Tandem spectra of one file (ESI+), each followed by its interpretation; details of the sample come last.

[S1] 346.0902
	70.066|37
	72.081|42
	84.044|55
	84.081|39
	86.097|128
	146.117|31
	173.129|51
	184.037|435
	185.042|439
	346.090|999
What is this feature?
Losses from the precursor: C6H10O5 to 184.037. By mass alone: 146.117 C7H16NO2+, 86.097 C5H12N+, 84.081 C5H10N+, 84.044 C4H6NO+, 72.081 C4H10N+, 70.066 C4H8N+. Commonly read as 86.097 (leucine or isoleucine immonium), though other structures fit. Tentative formulas, best first: C15H17NNaO7+ (91% of fragment height). tR 8.4 min.

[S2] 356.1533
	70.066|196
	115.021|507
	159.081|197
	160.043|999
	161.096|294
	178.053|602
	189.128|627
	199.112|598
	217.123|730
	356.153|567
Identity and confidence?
Best ion formula, uncertain: C17H26NO5S+. A better scan would help confirm this. Confidence 0.59. tR 7.6 min.
Peak assignments: m/z 70.066 C4H8N+ | m/z 115.021 C5H7OS+ | m/z 159.081 C11H11O+ (C6H15NO4S lost) | m/z 160.043 C6H10NO2S+ (C11H16O3 lost) | m/z 161.096 C11H13O+ (C6H13NO4S lost) | m/z 178.053 C6H12NO3S+ (C11H14O2 lost) | m/z 189.128 C13H17O+ (C4H9NO4S lost) | m/z 199.112 C14H15O+ (C3H11NO4S lost) | m/z 217.123 C14H17O2+ (C3H9NO3S lost) | m/z 356.153 precursor

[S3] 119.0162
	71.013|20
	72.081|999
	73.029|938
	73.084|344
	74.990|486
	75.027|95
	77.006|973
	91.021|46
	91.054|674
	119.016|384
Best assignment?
Losses from the precursor: C2H2O to 77.006. By mass alone: 73.029 C3H5O2+. tR 1.2 min.

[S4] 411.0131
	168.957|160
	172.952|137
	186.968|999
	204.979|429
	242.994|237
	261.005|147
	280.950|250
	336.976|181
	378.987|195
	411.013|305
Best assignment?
Likely inorganic or metal-containing ion. Confidence 0.80. tR 5.7 min.

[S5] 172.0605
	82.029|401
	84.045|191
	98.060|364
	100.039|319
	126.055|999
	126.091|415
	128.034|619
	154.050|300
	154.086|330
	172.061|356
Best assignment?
Likely formula C7H9NO4 ([M+H]+, ion C7H10NO4+). Confidence 0.84. tR 5.8 min.
Peak assignments: m/z 82.029 C4H4NO+ (C3H6O3 lost) | m/z 84.045 C4H6NO+ (C3H4O3 lost) | m/z 98.060 C5H8NO+ (C2H2O3 lost) | m/z 100.039 C4H6NO2+ (C3H4O2 lost) | m/z 126.055 C6H8NO2+ (CH2O2 lost) | m/z 128.034 C5H6NO3+ (C2H4O lost) | m/z 154.050 C7H8NO3+ (H2O lost) | m/z 172.061 precursor

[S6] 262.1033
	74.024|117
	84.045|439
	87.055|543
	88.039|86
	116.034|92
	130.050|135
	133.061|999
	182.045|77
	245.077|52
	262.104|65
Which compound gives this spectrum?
[M+H]+ of C9H15N3O6, probably gamma-Glutamylasparagine, NC(=O)CC(NC(=O)CCC(N)C(=O)O)C(=O)O. Confidence 0.72. tR 1.5 min.
Possible structures for C9H15N3O6 [M+H]+ (probability): 0.72 gamma-Glutamylasparagine, NC(=O)CC(NC(=O)CCC(N)C(=O)O)C(=O)O | 0.03 glu-asn, NC(=O)CC(NC(=O)C(N)CCC(=O)O)C(=O)O | 0.25 other
Peak assignments: m/z 74.024 C2H4NO2+ (C7H12N2O4 lost) | m/z 84.045 C4H6NO+ (C5H10N2O5 lost) | m/z 87.055 C3H7N2O+ (C6H9NO5 lost) | m/z 88.039 C3H6NO2+ (C6H10N2O4 lost) | m/z 116.034 C4H6NO3+ (*C(CC(N)=O)C(=O)O) | m/z 130.050 C5H8NO3+ (*C(=O)CCC(N)C(=O)O) | m/z 133.061 C4H9N2O3+ (*NC(CC(N)=O)C(=O)O) | m/z 182.045 C8H8NO4+ (CH8N2O2 lost) | m/z 245.077 C9H13N2O6+ (NH3 lost) | m/z 262.104 precursor

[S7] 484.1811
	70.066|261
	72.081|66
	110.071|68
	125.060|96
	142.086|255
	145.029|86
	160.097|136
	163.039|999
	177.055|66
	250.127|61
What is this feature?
Likely formula C22H29NO11 ([M+H]+, ion C22H30NO11+). Confidence 0.82. tR 7.5 min.
Peak assignments: m/z 70.066 C4H8N+ | m/z 72.081 C4H10N+ | m/z 125.060 C7H9O2+ | m/z 142.086 C7H12NO2+ | m/z 145.029 C9H5O2+ | m/z 160.097 C7H14NO3+ | m/z 163.039 C9H7O3+ | m/z 177.055 C10H9O3+

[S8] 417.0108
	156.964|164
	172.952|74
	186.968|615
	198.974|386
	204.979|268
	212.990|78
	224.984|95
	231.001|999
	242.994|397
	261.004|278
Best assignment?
No annotation. tR 5.7 min.

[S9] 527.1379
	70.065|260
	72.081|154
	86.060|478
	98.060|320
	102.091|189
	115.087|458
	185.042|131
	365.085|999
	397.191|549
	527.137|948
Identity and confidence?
Losses from the precursor: C6H10O5 to 365.085. By mass alone: 115.087 C5H11N2O+, 102.091 C5H12NO+, 98.060 C5H8NO+, 86.060 C4H8NO+, 72.081 C4H10N+, 70.065 C4H8N+. Commonly read as 70.065 (proline immonium), though other structures fit. tR 7.7 min.

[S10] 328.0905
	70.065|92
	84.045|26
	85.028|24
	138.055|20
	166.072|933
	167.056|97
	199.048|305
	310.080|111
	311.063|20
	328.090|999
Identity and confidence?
Losses from the precursor: H2O to 310.080, C5H7NO3 to 199.048. By mass alone: 166.072 C6H8N5O+, 70.065 C4H8N+. tR 1.3 min.

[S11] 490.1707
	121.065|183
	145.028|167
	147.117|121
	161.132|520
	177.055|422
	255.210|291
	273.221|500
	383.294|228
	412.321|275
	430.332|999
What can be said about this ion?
By mass alone: 161.132 C12H17+, 147.117 C11H15+, 121.065 C8H9O+. tR 8.3 min.

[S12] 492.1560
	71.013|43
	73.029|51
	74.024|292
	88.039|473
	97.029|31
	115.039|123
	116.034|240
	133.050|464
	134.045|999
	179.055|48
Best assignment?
By mass alone: 133.050 C5H9O4+, 116.034 C4H6NO3+, 115.039 C5H7O3+, 88.039 C3H6NO2+, 74.024 C2H4NO2+, 73.029 C3H5O2+. tR 1.5 min.

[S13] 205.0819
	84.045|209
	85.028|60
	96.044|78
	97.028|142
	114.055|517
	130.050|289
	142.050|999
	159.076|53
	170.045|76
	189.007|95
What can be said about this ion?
[M+H]+ of C7H12N2O5, probably 5-amino-2-(carboxymethylamino)-5-oxopentanoic acid, NC(=O)CCC(NCC(=O)O)C(=O)O. Confidence 0.74. tR 2.7 min.
Possible structures for C7H12N2O5 [M+H]+ (probability): 0.74 5-amino-2-(carboxymethylamino)-5-oxopentanoic acid, NC(=O)CCC(NCC(=O)O)C(=O)O | 0.26 other
Peak assignments: m/z 84.045 C4H6NO+ (C3H7NO4 lost) | m/z 85.028 C4H5O2+ (C3H8N2O3 lost) | m/z 96.044 C5H6NO+ (C2H7NO4 lost) | m/z 97.028 C5H5O2+ (C2H8N2O3 lost) | m/z 114.055 C5H8NO2+ (C2H5NO3 lost) | m/z 130.050 C5H8NO3+ (*C(CCC(N)=O)C(=O)O) | m/z 142.050 C6H8NO3+ (CH5NO2 lost) | m/z 159.076 C6H11N2O3+ (CH2O2 lost) | m/z 170.045 C7H8NO4+ (H2O + NH3 lost)

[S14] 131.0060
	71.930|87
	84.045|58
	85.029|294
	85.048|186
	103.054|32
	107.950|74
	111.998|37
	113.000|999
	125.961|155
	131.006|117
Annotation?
Not annotated. tR 5.7 min.

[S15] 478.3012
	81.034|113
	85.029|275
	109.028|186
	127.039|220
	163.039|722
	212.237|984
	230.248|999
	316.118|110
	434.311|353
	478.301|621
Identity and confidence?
Losses from the precursor: CO2 to 434.311. By mass alone: 127.039 C6H7O3+, 109.028 C6H5O2+, 85.029 C4H5O2+, 81.034 C5H5O+. tR 8.4 min.

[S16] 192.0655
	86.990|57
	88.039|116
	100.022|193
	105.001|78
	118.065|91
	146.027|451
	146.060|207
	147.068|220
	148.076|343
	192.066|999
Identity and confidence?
Ion formula C10H10NO3+; adduct and structure open. Confidence 0.99. tR 5.3 min.
Peak assignments: m/z 88.039 C3H6NO2+ (C7H4O lost) | m/z 118.065 C8H8N+ (C2H2O3 lost) | m/z 146.060 C9H8NO+ (CH2O2 lost) | m/z 147.068 C9H9NO+• | m/z 148.076 C9H10NO+ (CO2 lost) | m/z 192.066 precursor

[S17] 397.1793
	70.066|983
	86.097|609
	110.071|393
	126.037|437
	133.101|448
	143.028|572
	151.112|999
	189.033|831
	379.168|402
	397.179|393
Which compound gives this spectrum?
Losses from the precursor: H2O to 379.168. Tentative formulas, best first: C19H29N2O5S+ (95% of fragment height). If right, neutral C19H28N2O5S, [M+H]+. Assuming C19H29N2O5S+: peaks explained: 379.168 C19H27N2O4S+, 151.112 C10H15O+, 143.028 C5H7N2OS+, 133.101 C10H13+, 126.037 C6H8NS+, 86.097 C5H12N+, 70.066 C4H8N+. tR 7.9 min.

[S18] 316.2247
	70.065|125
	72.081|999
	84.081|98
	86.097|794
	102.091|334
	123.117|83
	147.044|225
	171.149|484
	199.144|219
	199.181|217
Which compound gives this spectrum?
Best ion formula, uncertain: C15H30N3O4+. A better scan would help confirm this. Confidence 0.69. tR 7.6 min.
Peak assignments: m/z 70.065 C4H8N+ | m/z 72.081 C4H10N+ | m/z 84.081 C5H10N+ | m/z 86.097 C5H12N+ | m/z 102.091 C5H12NO+ | m/z 123.117 C9H15+ (C6H15N3O4 lost) | m/z 147.044 C9H7O2+ (C6H23N3O2 lost) | m/z 171.149 C9H19N2O+ (C6H11NO3 lost) | m/z 199.144 C10H19N2O2+ (C5H11NO2 lost) | m/z 199.181 C11H23N2O+ (C4H7NO3 lost)

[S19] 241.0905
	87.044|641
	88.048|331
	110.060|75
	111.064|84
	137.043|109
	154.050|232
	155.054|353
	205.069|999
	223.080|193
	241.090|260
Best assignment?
Ion formula C11H14NO5+; adduct and structure open. The selected precursor is its M+1 isotope peak. tR 7.5 min.

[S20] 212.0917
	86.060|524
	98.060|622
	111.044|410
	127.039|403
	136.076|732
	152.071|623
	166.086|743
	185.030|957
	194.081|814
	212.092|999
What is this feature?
Ion formula C10H14NO4+; adduct and structure open. Confidence 0.99. tR 0.8 min.
Peak assignments: m/z 86.060 C4H8NO+ (C6H6O3 lost) | m/z 98.060 C5H8NO+ (C5H6O3 lost) | m/z 111.044 C6H7O2+ (C4H7NO2 lost) | m/z 127.039 C6H7O3+ (C4H7NO lost) | m/z 136.076 C8H10NO+ (C2H4O3 lost) | m/z 152.071 C8H10NO2+ (C2H4O2 lost) | m/z 166.086 C9H12NO2+ (CH2O2 lost) | m/z 194.081 C10H12NO3+ (H2O lost) | m/z 212.092 precursor

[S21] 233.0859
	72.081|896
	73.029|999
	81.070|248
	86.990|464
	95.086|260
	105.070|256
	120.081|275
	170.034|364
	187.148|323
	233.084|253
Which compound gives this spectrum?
By mass alone: 120.081 C8H10N+, 105.070 C8H9+, 95.086 C7H11+, 81.070 C6H9+, 73.029 C3H5O2+. Commonly read as 120.081 (phenylalanine immonium), though other structures fit. tR 8.5 min.

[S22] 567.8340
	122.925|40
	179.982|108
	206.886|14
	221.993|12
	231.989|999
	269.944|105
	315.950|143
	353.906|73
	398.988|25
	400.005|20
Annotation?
Likely inorganic or metal-containing ion. Confidence 0.65. tR 1.0 min.

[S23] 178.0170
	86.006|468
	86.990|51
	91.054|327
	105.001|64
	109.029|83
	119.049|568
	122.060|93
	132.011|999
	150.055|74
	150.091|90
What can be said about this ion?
Best ion formula, uncertain: C5H8NO4S+. This spectrum alone may not be enough to confirm it. Confidence 0.66. tR 5.4 min.
Possible structures for C5H7NO4S [M+H]+ (probability): 0.44 Tidiacic, O=C(O)C1CSC(C(=O)O)N1 | 0.56 other
Peak assignments: m/z 86.006 C3H4NS+ (C2H4O4 lost) | m/z 86.990 C3H3OS+ (C2H5NO3 lost) | m/z 105.001 C3H5O2S+ (C2H3NO2 lost) | m/z 132.011 C4H6NO2S+ (CH2O2 lost)

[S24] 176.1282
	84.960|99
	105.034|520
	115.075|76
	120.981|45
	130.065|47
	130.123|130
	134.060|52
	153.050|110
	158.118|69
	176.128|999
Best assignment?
Likely formula C8H17NO3 ([M+H]+, ion C8H18NO3+). tR 2.1 min.

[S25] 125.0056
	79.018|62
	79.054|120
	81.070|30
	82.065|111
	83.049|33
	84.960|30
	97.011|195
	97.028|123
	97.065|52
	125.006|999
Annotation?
Best ion formula, uncertain: C6H5OS+. tR 7.9 min.

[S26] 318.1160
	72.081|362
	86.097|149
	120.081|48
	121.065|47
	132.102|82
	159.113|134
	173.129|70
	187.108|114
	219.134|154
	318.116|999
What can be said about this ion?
By mass alone: 159.113 C7H15N2O2+, 132.102 C6H14NO2+, 121.065 C8H9O+, 120.081 C8H10N+, 86.097 C5H12N+, 72.081 C4H10N+. Commonly read as 86.097 (leucine or isoleucine immonium), though other structures fit. tR 7.8 min.

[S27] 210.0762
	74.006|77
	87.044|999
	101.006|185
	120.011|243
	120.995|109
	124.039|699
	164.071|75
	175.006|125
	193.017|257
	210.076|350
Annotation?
Ion formula C10H12NO4+; adduct and structure open. A better scan would help confirm this. Confidence 0.97. tR 1.7 min.
Possible structures for C10H11NO4 [M+H]+ (probability): 0.12 O=C(O)CCCOC(=O)c1ccccn1 (in silico) | 0.88 other
Peak assignments: m/z 87.044 C4H7O2+ (C6H5NO2 lost) | m/z 124.039 C6H6NO2+ (C4H6O2 lost) | m/z 164.071 C9H10NO2+ (CH2O2 lost) | m/z 210.076 precursor

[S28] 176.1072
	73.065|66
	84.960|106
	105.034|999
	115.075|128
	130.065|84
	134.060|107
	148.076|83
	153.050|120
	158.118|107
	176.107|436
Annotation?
Likely formula C11H13NO ([M+H]+, ion C11H14NO+). Confidence 0.80. tR 2.2 min.
Peak assignments: m/z 73.065 C4H9O+ (C7H5N lost) | m/z 105.034 C7H5O+ (C4H9N lost) | m/z 130.065 C9H8N+ (C2H6O lost) | m/z 134.060 C8H8NO+ (C3H6 lost) | m/z 148.076 C9H10NO+ (C2H4 lost) | m/z 176.107 precursor

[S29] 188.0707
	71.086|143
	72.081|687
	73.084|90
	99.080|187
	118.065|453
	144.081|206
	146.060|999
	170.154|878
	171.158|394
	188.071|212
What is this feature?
Best ion formula, uncertain: C11H10NO2+. May be an in-source fragment. tR 7.7 min.

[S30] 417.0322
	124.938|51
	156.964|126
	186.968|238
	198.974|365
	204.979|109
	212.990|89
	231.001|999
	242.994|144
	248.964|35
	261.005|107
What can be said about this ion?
Tentative formulas, best first: C17H13N4O5S2+ (87% of fragment height). tR 5.7 min.

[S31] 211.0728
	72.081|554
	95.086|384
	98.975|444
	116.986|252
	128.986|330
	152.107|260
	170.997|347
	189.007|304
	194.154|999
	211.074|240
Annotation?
Best ion formula, uncertain: C12H12NaO2+. This ion alone may not settle the call. Some main peaks are unassigned, so the spectrum may be mixed. tR 8.2 min.

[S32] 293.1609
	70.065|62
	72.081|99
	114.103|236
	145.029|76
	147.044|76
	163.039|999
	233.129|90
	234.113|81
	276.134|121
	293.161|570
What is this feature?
[M+H]+ of C14H20N4O3; best candidate, uncertain: Caffeoylagmatine, NC(N)=NCCCCNC(=O)C=Cc1ccc(O)c(O)c1. Likely class: Cinnamic acids and derivatives. Confidence 0.52. tR 7.6 min.
Possible structures for C14H20N4O3 [M+H]+ (probability): 0.52 Caffeoylagmatine, NC(N)=NCCCCNC(=O)C=Cc1ccc(O)c(O)c1 | 0.04 NCCCCN=C(N)NC(=O)C=Cc1ccc(O)c(O)c1 | 0.44 other
Peak assignments: m/z 70.065 C4H8N+ | m/z 72.081 C4H10N+ | m/z 114.103 C5H12N3+ (C9H9NO3 lost) | m/z 145.029 C9H5O2+ (C5H16N4O lost) | m/z 147.044 C9H7O2+ (C5H14N4O lost) | m/z 163.039 C9H7O3+ (C5H14N4 lost) | m/z 233.129 C13H17N2O2+ (CH4N2O lost) | m/z 234.113 C13H16NO3+ (CH5N3 lost) | m/z 276.134 C14H18N3O3+ (NH3 lost) | m/z 293.161 precursor

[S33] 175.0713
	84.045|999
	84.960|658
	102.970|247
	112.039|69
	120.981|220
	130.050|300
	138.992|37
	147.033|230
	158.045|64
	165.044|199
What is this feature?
Likely formula C6H10N2O4 ([M+H]+, ion C6H11N2O4+). Some main peaks are unassigned, so the spectrum may be mixed. tR 2.2 min.

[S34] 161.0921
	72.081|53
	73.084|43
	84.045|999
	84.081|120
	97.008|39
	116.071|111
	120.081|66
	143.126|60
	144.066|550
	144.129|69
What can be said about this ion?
Tentatively Methyl 2,5-diamino-5-oxopentanoate, COC(=O)C(N)CCC(N)=O or a related isomer (C6H12N2O3, [M+H]+). Confidence 0.50. tR 1.7 min.
Possible structures for C6H12N2O3 [M+H]+ (probability): 0.36 Methyl 2,5-diamino-5-oxopentanoate, COC(=O)C(N)CCC(N)=O | 0.64 other
Peak assignments: m/z 72.081 C4H10N+ (C2H3NO3 lost) | m/z 84.045 C4H6NO+ (C2H7NO2 lost) | m/z 84.081 C5H10N+ (CH3NO3 lost) | m/z 116.071 C5H10NO2+ (CH3NO lost) | m/z 144.066 C6H10NO3+ (NH3 lost)

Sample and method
Species: Solanum lycopersicum
Acquired on: Q Exactive
Study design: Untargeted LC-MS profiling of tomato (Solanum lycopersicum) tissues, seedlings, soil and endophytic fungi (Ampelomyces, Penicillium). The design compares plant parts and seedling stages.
Sample: extract: methanol-water (1:1); material: Mesocarp; method: Scherzo column, positive ESI, Q Exactive
Project: Tomato Endophyte Positive Mode
